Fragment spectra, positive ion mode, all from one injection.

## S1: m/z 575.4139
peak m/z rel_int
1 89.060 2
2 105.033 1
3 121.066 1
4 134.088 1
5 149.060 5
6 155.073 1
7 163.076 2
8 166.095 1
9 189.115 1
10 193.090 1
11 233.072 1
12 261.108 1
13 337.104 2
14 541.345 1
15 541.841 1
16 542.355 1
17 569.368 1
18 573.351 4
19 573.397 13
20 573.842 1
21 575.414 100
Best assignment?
Tentative composition C29H60NaO9+. This ion alone may not settle the call. tR 6.4 min.

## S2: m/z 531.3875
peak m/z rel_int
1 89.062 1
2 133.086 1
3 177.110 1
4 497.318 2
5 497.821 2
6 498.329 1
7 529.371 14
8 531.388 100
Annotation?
Tentative composition C27H56NaO8+. This ion alone may not settle the call. tR 6.4 min.

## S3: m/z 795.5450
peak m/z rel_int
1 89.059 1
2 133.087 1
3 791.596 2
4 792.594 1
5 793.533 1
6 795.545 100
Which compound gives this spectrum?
Tentative composition C39H80NaO14+. This ion alone may not settle the call. tR 6.4 min.

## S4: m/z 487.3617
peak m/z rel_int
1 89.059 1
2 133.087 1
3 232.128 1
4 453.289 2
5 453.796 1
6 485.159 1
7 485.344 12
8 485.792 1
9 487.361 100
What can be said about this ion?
Tentative composition C25H52NaO7+. This ion alone may not settle the call. tR 6.4 min.

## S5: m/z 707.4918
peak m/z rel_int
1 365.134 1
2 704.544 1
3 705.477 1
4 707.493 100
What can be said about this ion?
Tentative composition C35H72NaO12+. This ion alone may not settle the call. tR 6.5 min.

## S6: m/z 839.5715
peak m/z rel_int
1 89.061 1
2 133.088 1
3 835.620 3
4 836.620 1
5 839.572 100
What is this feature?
Tentative composition C41H84NaO15+. This ion alone may not settle the call. tR 6.5 min.

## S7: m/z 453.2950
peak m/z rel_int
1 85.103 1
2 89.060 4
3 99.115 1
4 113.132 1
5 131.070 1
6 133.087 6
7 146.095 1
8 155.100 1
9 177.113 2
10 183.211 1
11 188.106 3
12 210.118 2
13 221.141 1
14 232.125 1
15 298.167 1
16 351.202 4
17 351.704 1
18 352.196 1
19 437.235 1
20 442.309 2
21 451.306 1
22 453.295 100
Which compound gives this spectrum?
By mass alone: 133.087 C6H13O3+, 113.132 C8H17+, 89.060 C4H9O2+. Possible markers: 133.087 (polyethylene glycol unit), 89.060 (polyethylene glycol unit). tR 6.5 min.

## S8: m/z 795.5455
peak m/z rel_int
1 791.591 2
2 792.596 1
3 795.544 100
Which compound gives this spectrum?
Tentative composition C39H80NaO14+. This ion alone may not settle the call. tR 6.6 min.

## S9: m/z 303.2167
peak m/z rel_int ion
1 89.024 93 C3H5O3+
2 90.027 3
3 145.086 100 C7H13O3+ (C9H18O2 lost)
4 146.090 8
5 173.081 2
6 201.149 16 C11H21O3+ (C5H10O2 lost)
7 202.153 3
8 219.158 2
What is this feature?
Likely dibutyl 2-butoxybutanedioate, CCCCOC(=O)CC(OCCCC)C(=O)OCCCC (C16H30O5, [M+H]+). Estimated probability 0.72. tR 6.6 min.
Ranked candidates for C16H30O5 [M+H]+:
- 0.72 dibutyl 2-butoxybutanedioate, CCCCOC(=O)CC(OCCCC)C(=O)OCCCC
- 0.03 bis(2-methylpropyl) 2-(2-methylpropoxy)butanedioate, CC(C)COC(=O)CC(OCC(C)C)C(=O)OCC(C)C
- 0.25 not listed

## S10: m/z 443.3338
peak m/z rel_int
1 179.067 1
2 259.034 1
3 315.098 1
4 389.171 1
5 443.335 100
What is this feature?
The ion is C23H48NaO6+. This ion alone may not settle the call. tR 6.6 min.

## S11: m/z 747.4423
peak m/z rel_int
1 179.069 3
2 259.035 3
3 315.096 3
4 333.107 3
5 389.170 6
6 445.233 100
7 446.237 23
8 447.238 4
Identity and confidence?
Ranked ion formulas (unconfirmed): C40H63N2O11+ (score 0.08, explains 100%). tR 6.6 min.

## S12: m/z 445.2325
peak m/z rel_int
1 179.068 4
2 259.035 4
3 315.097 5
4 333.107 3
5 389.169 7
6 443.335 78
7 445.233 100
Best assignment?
Tentative composition C20H39NaO7P+. tR 6.6 min.

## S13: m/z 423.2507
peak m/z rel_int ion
1 89.060 3
2 133.086 3
3 134.985 14 C3H4O4P+
4 152.995 33 C3H6O5P+
5 162.979 24 C4H4O5P+
6 180.990 100 C4H6O6P+
7 181.993 4
8 199.000 21 C4H8O7P+
9 237.052 28 C8H14O6P+ (C12H26O lost)
10 238.056 2
11 255.063 4 C8H16O7P+ (C12H24 lost)
12 293.115 18 C12H22O6P+ (C8H18O lost)
13 311.126 13 C12H24O7P+ (C8H16 lost)
14 349.177 9 C16H30O6P+ (C4H10O lost)
15 367.189 19 C16H32O7P+ (C4H8 lost)
16 368.193 3
17 423.251 21 precursor
Best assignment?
Likely dibutyl 2-dibutoxyphosphorylbutanedioate, CCCCOC(=O)CC(C(=O)OCCCC)P(=O)(OCCCC)OCCCC (C20H39O7P, [M+H]+). Estimated probability 0.76. tR 6.6 min.
Ranked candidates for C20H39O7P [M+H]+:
- 0.76 dibutyl 2-dibutoxyphosphorylbutanedioate, CCCCOC(=O)CC(C(=O)OCCCC)P(=O)(OCCCC)OCCCC
- 0.24 not listed

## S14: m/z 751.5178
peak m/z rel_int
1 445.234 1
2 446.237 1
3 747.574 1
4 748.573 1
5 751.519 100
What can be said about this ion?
Tentative composition C37H76NaO13+. This ion alone may not settle the call. tR 6.7 min.

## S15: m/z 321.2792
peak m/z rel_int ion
1 79.056 2
2 81.034 3 C5H5O+
3 81.071 11 C6H9+
4 83.085 3 C6H11+
5 87.046 5
6 91.054 2 C7H7+
7 93.071 4
8 95.086 11
9 107.086 3 C8H11+
10 109.102 4 C8H13+
11 113.060 7 C6H9O2+
12 119.085 4 C9H11+
13 121.102 5
14 123.117 3 C9H15+ (C12H22O2 lost)
15 133.102 3
16 135.117 3 C10H15+ (C11H22O2 lost)
17 137.132 2 C10H17+ (C11H20O2 lost)
18 145.101 2 C11H13+ (C10H24O2 lost)
19 149.132 2 C11H17+ (C10H20O2 lost)
20 159.118 2
21 303.269 4 C21H35O+ (H2O lost)
22 321.279 100 precursor
Identity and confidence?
The ion is C21H37O2+. Estimated probability 1.00. tR 6.7 min.

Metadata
Species: Homo sapiens
Mass spectrometer: maXis
Preparation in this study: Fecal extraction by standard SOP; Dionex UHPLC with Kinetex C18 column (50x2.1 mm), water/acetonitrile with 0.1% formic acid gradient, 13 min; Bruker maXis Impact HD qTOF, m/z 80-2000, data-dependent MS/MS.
Material: feces
Title: Danone fermentation study
Repository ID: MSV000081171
